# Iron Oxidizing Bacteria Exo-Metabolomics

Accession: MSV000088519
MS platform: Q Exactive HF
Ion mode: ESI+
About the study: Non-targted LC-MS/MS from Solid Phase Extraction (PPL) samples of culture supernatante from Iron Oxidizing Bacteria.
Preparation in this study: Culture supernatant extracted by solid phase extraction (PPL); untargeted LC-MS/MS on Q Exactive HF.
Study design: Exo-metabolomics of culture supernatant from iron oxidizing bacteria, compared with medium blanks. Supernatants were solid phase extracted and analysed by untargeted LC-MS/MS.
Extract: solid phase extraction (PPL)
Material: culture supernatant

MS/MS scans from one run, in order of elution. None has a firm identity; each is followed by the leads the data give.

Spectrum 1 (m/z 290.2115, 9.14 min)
57.0706[0.179] (C4H9+)|86.0970[0.724] (C5H12N+)|95.0496[0.156] (C6H7O+)|107.0496[0.080] (C7H7O+)|
123.0443[0.154] (C7H7O2+)|124.0519[0.040]|149.0234[0.181]|163.1117[0.087] (C11H15O+)|
166.9855[0.034]|167.9938[0.047]|216.1021[0.061]|234.1488[1.000] (C14H20NO2+)|
262.2162[0.037]|290.2113[0.506] (C18H28NO2+ (precursor))
Result: Ion C18H28NO2+, likely [M+H]+ of C18H27NO2; structure open.
Ranked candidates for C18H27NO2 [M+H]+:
- CC(C)(C)c1cc(CCC(=O)N2CCCCC2)ccc1O (in silico): 16%
- something else: 84%

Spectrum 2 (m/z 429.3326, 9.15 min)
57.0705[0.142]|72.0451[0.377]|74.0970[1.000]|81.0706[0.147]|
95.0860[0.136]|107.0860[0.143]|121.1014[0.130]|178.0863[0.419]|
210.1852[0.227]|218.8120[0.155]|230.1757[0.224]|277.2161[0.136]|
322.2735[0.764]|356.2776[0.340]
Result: By mass alone: 121.1014 C9H13+, 107.0860 C8H11+, 95.0860 C7H11+, 74.0970 C4H12N+.

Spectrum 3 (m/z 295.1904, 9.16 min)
57.0705[0.589] (C4H9+)|83.0860[0.215] (C6H11+)|85.0289[1.000] (C4H5O2+)|89.0602[0.242]|
101.0237[0.606] (C4H5O3+)|133.1012[0.166] (C10H13+)|139.1117[0.305] (C9H15O+)|161.0960[0.127] (C11H13O+)|
165.0546[0.177] (C9H9O3+)|175.1117[0.413] (C12H15O+)|193.1222[0.381] (C12H17O2+)|203.1066[0.128]|
221.1171[0.833] (C13H17O3+)|239.1275[0.161] (C13H19O4+)
Result: Ion C17H27O4+, likely [M+H]+ of C17H26O4; structure open.

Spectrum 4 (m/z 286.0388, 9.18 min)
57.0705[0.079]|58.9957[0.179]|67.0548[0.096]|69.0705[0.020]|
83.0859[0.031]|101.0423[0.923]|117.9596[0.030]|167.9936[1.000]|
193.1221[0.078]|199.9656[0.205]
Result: Candidate ion formulas, none certain: C11H12NO6S+ (70% of fragment height). Top candidate: [M+H]+ of C11H11NO6S. Under C11H12NO6S+: main product ions: 101.0423 C5H9S+, 67.0548 C5H7+, 58.9957 C2H3S+.

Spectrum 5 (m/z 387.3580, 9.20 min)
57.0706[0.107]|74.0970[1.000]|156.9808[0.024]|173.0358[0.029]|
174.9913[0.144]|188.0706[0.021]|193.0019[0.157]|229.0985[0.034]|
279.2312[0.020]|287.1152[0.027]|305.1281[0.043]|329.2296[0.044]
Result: Candidate ion formulas, none certain: C22H47N2O3+ (34% of fragment height). By mass alone: 74.0970 C4H12N+.

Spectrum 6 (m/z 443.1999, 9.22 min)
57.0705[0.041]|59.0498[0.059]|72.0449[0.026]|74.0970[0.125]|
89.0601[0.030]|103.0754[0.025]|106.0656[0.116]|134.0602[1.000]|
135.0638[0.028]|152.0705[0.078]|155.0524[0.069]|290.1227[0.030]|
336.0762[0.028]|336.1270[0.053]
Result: By mass alone: 134.0602 C8H8NO+, 106.0656 C7H8N+, 74.0970 C4H12N+.

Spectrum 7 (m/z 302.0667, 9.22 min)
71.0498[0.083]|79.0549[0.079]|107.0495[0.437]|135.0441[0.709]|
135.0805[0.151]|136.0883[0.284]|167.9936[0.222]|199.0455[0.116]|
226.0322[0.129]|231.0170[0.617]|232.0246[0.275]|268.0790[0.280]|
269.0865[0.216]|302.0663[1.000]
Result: Candidate ion formulas, none certain: C15H12NO6+ (68% of fragment height). Top candidate: [M+H]+ of C15H11NO6. Under C15H12NO6+: fragments: 232.0246 C11H6NO5+, 135.0441 C8H7O2+, 107.0495 C7H7O+, 79.0549 C6H7+.

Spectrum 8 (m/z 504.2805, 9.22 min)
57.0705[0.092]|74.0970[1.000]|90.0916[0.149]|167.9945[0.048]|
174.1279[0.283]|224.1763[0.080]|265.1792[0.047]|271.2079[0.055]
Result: By mass alone: 174.1279 C12H16N+, 90.0916 C4H12NO+, 74.0970 C4H12N+, 57.0705 C4H9+.

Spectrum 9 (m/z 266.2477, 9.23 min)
55.0549[0.302] (C4H7+)|57.0706[0.337] (C4H9+)|67.0548[0.459] (C5H7+)|69.0705[0.665] (C5H9+)|
81.0705[1.000] (C6H9+)|83.0861[0.545] (C6H11+)|95.0860[0.846] (C7H11+)|109.1016[0.443] (C8H13+)|
133.1012[0.220] (C10H13+)|134.0601[0.829]|167.9937[0.342]|220.1701[0.352]|
231.2109[0.331] (C17H27+)|249.2211[0.286] (C17H29O+)
Result: Tentatively the lipid FA 17:1;O amide (C17H33NO2, [M+H-H2O]+).

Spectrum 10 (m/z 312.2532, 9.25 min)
57.0705[0.549] (C4H9+)|67.0549[0.113] (C5H7+)|81.0704[0.146] (C6H9+)|83.0860[0.108] (C6H11+)|
95.0860[0.107] (C7H11+)|107.0858[0.120] (C8H11+)|127.1118[0.370] (C8H15O+)|133.1012[0.105] (C10H13+)|
147.1168[0.116] (C11H15+)|151.1118[0.110] (C10H15O+)|179.1430[1.000] (C12H19O+)|277.2161[0.776] (C18H29O2+)|
294.2427[0.125] (C18H32NO2+)|295.2266[0.436] (C18H31O3+)
Result: Ion C18H34NO3+, likely [M+NH4]+ of C18H30O3; structure open.
Ranked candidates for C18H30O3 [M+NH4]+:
- 7-(5-heptylfuran-2-yl)heptanoic acid, CCCCCCCc1ccc(CCCCCCC(=O)O)o1: 14%
- something else: 86%

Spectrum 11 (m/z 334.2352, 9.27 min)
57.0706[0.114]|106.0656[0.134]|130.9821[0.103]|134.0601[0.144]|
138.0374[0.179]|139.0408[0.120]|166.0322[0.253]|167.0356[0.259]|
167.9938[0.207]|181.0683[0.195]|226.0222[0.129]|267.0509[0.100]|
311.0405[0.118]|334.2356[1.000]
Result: Composition C18H33NNaO3+; not identified further. Another ion of the same compound would help confirm this.

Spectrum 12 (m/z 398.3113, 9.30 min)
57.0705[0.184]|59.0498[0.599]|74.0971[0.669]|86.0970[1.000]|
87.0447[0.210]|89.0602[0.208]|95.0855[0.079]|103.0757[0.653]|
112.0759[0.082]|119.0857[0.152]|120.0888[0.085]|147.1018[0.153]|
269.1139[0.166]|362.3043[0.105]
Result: By mass alone: 147.1018 C7H15O3+, 119.0857 C9H11+, 112.0759 C6H10NO+, 103.0757 C5H11O2+, 95.0855 C7H11+, 89.0602 C4H9O2+, 87.0447 C4H7O2+, 86.0970 C5H12N+, 74.0971 C4H12N+.

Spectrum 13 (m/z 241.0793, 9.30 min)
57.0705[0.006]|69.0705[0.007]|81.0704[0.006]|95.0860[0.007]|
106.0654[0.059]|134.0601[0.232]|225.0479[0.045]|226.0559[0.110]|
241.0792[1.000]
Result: Unassigned.

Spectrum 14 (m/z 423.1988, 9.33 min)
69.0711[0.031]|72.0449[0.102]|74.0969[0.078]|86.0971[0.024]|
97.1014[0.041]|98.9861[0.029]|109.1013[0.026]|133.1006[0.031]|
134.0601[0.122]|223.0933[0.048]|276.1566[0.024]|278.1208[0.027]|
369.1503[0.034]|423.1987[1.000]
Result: By mass alone: 134.0601 C8H8NO+, 109.1013 C8H13+, 97.1014 C7H13+, 86.0971 C5H12N+, 74.0969 C4H12N+, 72.0449 C3H6NO+.

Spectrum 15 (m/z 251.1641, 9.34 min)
57.0705[0.993] (C4H9+ (piece *C(C)(C)C))|139.0389[0.233] (C7H7O3+)|177.0910[0.027]|195.1015[1.000] (C11H15O3+ (piece *c1cc(C(=O)O)cc(C(C)(C)C)c1O))|
251.1640[0.661] (C15H23O3+ (precursor))
Result: [M+H]+ of C15H22O3, probably 3,5-Di-Tert-Butyl-4-Hydroxybenzoic Acid, CC(C)(C)c1cc(C(=O)O)cc(C(C)(C)C)c1O.
Ranked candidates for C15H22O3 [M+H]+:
- 3,5-Di-Tert-Butyl-4-Hydroxybenzoic Acid, CC(C)(C)c1cc(C(=O)O)cc(C(C)(C)C)c1O: 71%
- something else: 29%

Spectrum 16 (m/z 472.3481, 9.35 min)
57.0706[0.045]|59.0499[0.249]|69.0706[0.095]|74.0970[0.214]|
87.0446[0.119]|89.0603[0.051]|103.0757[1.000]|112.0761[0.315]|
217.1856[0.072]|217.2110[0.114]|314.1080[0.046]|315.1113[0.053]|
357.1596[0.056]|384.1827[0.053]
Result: By mass alone: 112.0761 C6H10NO+, 103.0757 C5H11O2+, 89.0603 C4H9O2+, 87.0446 C4H7O2+, 74.0970 C4H12N+.

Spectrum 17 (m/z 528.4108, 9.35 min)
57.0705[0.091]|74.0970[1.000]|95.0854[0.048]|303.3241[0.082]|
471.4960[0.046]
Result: By mass alone: 74.0970 C4H12N+, 57.0705 C4H9+.

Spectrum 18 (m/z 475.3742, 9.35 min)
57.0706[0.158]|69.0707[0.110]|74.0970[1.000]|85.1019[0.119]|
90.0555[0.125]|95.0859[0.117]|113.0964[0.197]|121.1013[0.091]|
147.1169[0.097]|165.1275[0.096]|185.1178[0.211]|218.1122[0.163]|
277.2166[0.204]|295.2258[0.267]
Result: Candidate ion formulas, none certain: C25H51N2O6+ (65% of fragment height). By mass alone: 165.1275 C11H17O+, 147.1169 C11H15+, 121.1013 C9H13+, 113.0964 C7H13O+, 95.0859 C7H11+, 90.0555 C3H8NO2+, 85.1019 C6H13+, 74.0970 C4H12N+.

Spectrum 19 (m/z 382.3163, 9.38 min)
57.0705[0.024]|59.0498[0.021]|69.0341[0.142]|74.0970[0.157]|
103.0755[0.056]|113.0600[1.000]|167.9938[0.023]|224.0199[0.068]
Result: By mass alone: 113.0600 C6H9O2+, 103.0755 C5H11O2+, 74.0970 C4H12N+, 69.0341 C4H5O+.

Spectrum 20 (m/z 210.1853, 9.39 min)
55.0186[0.083] (C3H3O+)|55.0549[0.046] (C4H7+)|57.0706[0.023] (C4H9+)|69.0705[0.045] (C5H9+)|
72.0450[0.027] (C3H6NO+)|86.0970[0.186] (C5H12N+)|97.1015[0.023] (C7H13+)|107.0497[0.043] (C7H7O+)|
112.0760[0.031] (C6H10NO+)|125.0963[0.105] (C8H13O+)|151.1119[0.036] (C10H15O+)|153.0545[0.067]|
192.1463[0.025]|210.1853[1.000] (C13H24NO+ (precursor))
Result: Tentatively the lipid FA 8:1 amide of piperidine (C13H23NO, [M+H]+).

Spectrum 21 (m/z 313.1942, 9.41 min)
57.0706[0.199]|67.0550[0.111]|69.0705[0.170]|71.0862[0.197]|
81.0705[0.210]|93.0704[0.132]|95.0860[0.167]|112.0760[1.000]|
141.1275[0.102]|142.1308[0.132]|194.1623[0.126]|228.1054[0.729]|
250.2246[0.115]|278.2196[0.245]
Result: Candidate ion formulas, none certain: C16H29N2O2S+ (59% of fragment height). By mass alone: 141.1275 C9H17O+, 112.0760 C6H10NO+, 95.0860 C7H11+, 93.0704 C7H9+, 81.0705 C6H9+, 69.0705 C5H9+.

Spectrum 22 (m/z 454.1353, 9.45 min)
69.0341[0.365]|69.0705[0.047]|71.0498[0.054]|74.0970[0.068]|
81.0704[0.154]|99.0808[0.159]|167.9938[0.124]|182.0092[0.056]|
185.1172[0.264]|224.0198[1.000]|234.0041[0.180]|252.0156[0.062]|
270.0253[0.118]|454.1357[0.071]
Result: Candidate ion formulas, none certain: C21H28NO6S2+ (89% of fragment height). By mass alone: 99.0808 C6H11O+, 81.0704 C6H9+, 74.0970 C4H12N+, 71.0498 C4H7O+, 69.0341 C4H5O+.

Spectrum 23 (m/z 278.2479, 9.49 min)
67.0549[0.669] (C5H7+)|72.0450[0.408] (C3H6NO+)|81.0704[1.000] (C6H9+)|93.0703[0.327] (C7H9+)|
95.0860[0.877] (C7H11+)|107.0859[0.292] (C8H11+)|109.1015[0.462] (C8H13+)|121.1014[0.315] (C9H13+)|
123.1171[0.232] (C9H15+)|135.1169[0.250] (C10H15+)|149.1325[0.210] (C11H17+)|233.1537[0.570]|
243.2108[0.290] (C18H27+)|261.2213[0.373] (C18H29O+)
Result: Tentatively the lipid FA 18:3 amide (C18H31NO, [M+H]+).

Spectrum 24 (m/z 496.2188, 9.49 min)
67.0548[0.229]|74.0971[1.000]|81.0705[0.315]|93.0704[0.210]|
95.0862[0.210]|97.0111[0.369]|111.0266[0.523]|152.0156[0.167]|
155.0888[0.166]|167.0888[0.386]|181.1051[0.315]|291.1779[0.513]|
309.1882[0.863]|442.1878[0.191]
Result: Neutral losses: 3 H2O to 442.1878. By mass alone: 95.0862 C7H11+, 93.0704 C7H9+, 81.0705 C6H9+, 74.0971 C4H12N+, 67.0548 C5H7+.

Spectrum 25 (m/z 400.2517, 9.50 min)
57.0706[0.065] (C4H9+)|70.0658[0.087] (C4H8N+)|72.0450[0.068] (C3H6NO+)|74.0970[0.546] (C4H12N+)|
106.0655[0.118] (C7H8N+)|115.0327[0.045]|125.1075[0.186]|128.0530[0.152] (C6H10NS+)|
138.0372[0.073] (C7H8NS+)|143.0638[0.092]|150.0372[0.051] (C8H8NS+)|160.1121[1.000] (C11H14N+)|
166.0322[0.366] (C8H8NOS+)|201.1388[0.095]
Result: Tentative composition C21H38NO4S+. Another ion of the same compound would help confirm this.

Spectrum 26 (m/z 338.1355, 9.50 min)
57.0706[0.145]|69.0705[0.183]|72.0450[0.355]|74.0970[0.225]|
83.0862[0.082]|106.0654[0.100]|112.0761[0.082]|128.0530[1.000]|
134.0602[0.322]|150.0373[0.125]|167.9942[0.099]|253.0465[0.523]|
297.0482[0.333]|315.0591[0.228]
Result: Candidate ion formulas, none certain: C16H24N3OS2+ (77% of fragment height). By mass alone: 112.0761 C6H10NO+, 106.0654 C7H8N+, 83.0862 C6H11+, 74.0970 C4H12N+, 72.0450 C3H6NO+, 69.0705 C5H9+.

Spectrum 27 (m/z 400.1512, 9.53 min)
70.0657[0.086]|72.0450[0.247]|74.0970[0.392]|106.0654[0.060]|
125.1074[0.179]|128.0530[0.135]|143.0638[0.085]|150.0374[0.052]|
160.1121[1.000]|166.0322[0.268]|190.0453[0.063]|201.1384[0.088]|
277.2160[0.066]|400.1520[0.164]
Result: Candidate ion formulas, none certain: C21H26N3OS2+ (92% of fragment height). Top candidate: [M+H]+ of C21H25N3OS2. Under C21H26N3OS2+: fragments: 201.1384 C13H17N2+, 166.0322 C8H8NOS+, 160.1121 C11H14N+, 150.0374 C8H8NS+, 143.0638 C6H11N2S+, 128.0530 C6H10NS+, 125.1074 C7H13N2+, 106.0654 C7H8N+, 74.0970 C4H12N+, 72.0450 C3H6NO+, 70.0657 C4H8N+.

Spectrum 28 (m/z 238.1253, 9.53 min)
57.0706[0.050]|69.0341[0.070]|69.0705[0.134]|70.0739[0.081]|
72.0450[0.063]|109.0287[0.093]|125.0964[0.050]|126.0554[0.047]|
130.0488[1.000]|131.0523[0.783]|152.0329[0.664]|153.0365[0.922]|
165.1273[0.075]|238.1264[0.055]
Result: By mass alone: 125.0964 C8H13O+, 72.0450 C3H6NO+, 69.0705 C5H9+, 69.0341 C4H5O+.

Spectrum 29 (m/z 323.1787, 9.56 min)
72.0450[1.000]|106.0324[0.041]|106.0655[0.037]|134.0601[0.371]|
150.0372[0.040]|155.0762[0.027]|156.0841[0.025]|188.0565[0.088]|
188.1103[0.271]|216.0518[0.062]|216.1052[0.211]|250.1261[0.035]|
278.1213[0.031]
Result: Candidate ion formulas, none certain: C17H27N2O2S+ (60% of fragment height). By mass alone: 134.0601 C8H8NO+, 72.0450 C3H6NO+.
